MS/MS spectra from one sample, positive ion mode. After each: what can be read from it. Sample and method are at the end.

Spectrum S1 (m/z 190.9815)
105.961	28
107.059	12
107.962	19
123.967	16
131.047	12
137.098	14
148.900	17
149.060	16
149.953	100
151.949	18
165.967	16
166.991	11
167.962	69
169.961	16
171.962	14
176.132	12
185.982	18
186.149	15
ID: Likely inorganic or metal-containing ion. This scan alone may not settle the call. (p = 0.78). RT 9.0 min.

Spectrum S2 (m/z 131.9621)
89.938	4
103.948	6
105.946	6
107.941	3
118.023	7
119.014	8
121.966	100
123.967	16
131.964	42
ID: Likely inorganic or metal-containing ion. This scan alone may not settle the call. (p = 0.76). RT 9.2 min.

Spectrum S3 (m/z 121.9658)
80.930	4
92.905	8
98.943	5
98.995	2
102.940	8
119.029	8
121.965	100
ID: Likely inorganic or metal-containing ion. This scan alone may not settle the call. (p = 0.72). RT 9.2 min.

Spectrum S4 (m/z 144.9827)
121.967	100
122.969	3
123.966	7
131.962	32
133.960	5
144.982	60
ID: Ion formula probably C2H7ClO3P+. This scan alone may not settle the call. Much of the strong signal is not assigned to this ion. RT 9.5 min.

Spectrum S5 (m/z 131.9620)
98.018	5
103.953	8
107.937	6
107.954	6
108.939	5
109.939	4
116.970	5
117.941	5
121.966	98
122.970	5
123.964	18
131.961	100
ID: Likely inorganic or metal-containing ion. This scan alone may not settle the call. (p = 0.75). RT 10.2 min.

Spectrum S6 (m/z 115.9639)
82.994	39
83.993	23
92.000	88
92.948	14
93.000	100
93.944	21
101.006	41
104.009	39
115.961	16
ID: Likely inorganic or metal-containing ion. This scan alone may not settle the call. (p = 0.77). RT 10.5 min.

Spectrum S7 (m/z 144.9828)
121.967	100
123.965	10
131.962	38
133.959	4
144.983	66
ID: Ion formula probably C5H2N2NaS+. This scan alone may not settle the call. Much of the strong signal is not assigned to this ion. RT 10.6 min.

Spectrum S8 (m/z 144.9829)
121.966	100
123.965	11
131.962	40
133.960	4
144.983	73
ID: Ion formula probably C5H2N2NaS+. This scan alone may not settle the call. Much of the strong signal is not assigned to this ion. RT 11.0 min.

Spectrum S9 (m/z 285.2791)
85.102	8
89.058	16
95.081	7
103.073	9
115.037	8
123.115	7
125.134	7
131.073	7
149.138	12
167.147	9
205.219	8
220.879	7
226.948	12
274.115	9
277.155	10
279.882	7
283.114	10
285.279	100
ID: Ion formula probably C18H37O2+. RT 11.1 min.

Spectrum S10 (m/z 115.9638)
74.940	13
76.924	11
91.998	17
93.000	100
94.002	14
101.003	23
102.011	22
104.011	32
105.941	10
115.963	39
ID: Likely inorganic or metal-containing ion. This scan alone may not settle the call. (p = 0.61). RT 11.4 min.

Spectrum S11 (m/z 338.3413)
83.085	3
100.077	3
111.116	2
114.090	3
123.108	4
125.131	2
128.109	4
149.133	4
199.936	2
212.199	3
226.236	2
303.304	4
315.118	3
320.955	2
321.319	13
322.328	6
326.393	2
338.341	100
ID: Ion formula probably C22H44NO+. RT 11.4 min.

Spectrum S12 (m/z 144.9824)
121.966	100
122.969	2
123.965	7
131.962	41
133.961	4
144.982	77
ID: Likely inorganic or metal-containing ion. (p = 0.80). RT 12.3 min.

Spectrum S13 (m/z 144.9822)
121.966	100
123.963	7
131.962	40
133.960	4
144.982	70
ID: Likely inorganic or metal-containing ion. (p = 0.80). RT 12.7 min.

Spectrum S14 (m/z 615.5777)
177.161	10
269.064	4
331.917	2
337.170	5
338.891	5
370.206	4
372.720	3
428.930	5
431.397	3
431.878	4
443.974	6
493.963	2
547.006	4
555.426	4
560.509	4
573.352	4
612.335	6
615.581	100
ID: The ion is C38H76N2NaO2+. This ion alone may not settle the call. RT 13.1 min.

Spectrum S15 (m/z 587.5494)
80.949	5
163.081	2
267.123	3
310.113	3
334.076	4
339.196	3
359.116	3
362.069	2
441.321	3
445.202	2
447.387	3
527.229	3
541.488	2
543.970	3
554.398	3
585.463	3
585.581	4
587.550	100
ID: The ion is C36H72N2NaO2+. This ion alone may not settle the call. RT 13.1 min.

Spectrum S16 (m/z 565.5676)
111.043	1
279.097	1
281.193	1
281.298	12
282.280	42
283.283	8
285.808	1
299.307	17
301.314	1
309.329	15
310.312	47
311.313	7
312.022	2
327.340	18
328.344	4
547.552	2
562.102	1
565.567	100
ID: [M+H]+ of C36H72N2O2; probably N-[2-(hexadecanoylamino)ethyl]octadecanamide, CCCCCCCCCCCCCCCCCC(=O)NCCNC(=O)CCCCCCCCCCCCCCC or a near isomer. Class: Fatty Acyls. This scan alone may not settle the call. (p = 0.74). RT 13.1 min.
Peak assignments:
  565.567 C36H73N2O2+ precursor
  547.552 C36H71N2O+ loss of H2O
  310.312 C20H40NO+
  299.307 C18H39N2O+
  282.280 C18H36NO+
Candidates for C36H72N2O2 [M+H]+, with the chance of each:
  0.74 N-[2-(hexadecanoylamino)ethyl]octadecanamide, CCCCCCCCCCCCCCCCCC(=O)NCCNC(=O)CCCCCCCCCCCCCCC
  0.26 something else

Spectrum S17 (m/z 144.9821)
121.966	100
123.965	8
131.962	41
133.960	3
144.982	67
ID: Likely inorganic or metal-containing ion. (p = 0.80). RT 13.4 min.

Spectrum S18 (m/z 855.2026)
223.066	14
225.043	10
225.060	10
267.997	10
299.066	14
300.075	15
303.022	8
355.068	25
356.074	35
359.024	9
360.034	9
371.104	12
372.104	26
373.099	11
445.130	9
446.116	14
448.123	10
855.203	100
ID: Ion formula probably C42H40NaO18+. This scan alone may not settle the call. (p = 0.64). RT 13.4 min.
Peak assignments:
  855.203 C42H40NaO18+ precursor
  299.066 C18H12NaO3+
  225.060 C7H13O8+

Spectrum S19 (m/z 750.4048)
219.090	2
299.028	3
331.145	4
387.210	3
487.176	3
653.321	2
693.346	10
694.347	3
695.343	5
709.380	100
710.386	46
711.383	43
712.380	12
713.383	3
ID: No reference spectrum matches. Tentative formulas, best first: C37H61NNaO13+ (94% of fragment height). RT 13.8 min.

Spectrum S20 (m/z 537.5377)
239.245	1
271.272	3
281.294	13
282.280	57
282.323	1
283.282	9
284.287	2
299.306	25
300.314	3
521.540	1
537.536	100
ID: Tentatively N-[2-(hexadecanoylamino)ethyl]hexadecanamide, CCCCCCCCCCCCCCCC(=O)NCCNC(=O)CCCCCCCCCCCCCCC or a related isomer (C34H68N2O2, [M+H]+). Class: Fatty Acyls. (p = 0.66). RT 14.3 min.
Peak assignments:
  537.536 C34H69N2O2+ precursor
  299.306 C18H39N2O+
  282.280 C18H36NO+
  281.294 C18H37N2+
  271.272 C16H35N2O+
Candidates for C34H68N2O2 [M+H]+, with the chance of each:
  0.66 N-[2-(hexadecanoylamino)ethyl]hexadecanamide, CCCCCCCCCCCCCCCC(=O)NCCNC(=O)CCCCCCCCCCCCCCC
  0.34 something else

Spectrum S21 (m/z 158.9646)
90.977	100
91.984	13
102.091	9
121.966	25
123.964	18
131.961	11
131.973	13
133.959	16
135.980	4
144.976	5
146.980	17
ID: Likely inorganic or metal-containing ion. (p = 0.80). RT 14.4 min.

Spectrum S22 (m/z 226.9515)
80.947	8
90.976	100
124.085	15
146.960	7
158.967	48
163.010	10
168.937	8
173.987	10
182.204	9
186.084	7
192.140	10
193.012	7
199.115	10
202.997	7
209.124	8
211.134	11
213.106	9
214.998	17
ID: Likely salt cluster ion: C3HO4F3Na3+. This scan alone may not settle the call. (p = 0.95). RT 14.5 min.

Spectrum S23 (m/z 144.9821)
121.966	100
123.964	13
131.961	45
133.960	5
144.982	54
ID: Likely inorganic or metal-containing ion. (p = 0.80). RT 14.5 min.

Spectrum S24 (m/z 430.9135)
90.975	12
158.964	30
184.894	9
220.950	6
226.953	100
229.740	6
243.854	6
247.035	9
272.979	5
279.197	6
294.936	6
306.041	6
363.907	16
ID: Likely inorganic or metal-containing ion. (p = 0.80). RT 14.6 min.

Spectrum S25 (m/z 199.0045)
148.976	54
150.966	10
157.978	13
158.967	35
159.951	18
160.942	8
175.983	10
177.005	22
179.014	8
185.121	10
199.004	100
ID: Likely inorganic or metal-containing ion. This scan alone may not settle the call. (p = 0.78). RT 14.6 min.

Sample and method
Source: Citrus sinensis
Acquired on: maXis 4G
Study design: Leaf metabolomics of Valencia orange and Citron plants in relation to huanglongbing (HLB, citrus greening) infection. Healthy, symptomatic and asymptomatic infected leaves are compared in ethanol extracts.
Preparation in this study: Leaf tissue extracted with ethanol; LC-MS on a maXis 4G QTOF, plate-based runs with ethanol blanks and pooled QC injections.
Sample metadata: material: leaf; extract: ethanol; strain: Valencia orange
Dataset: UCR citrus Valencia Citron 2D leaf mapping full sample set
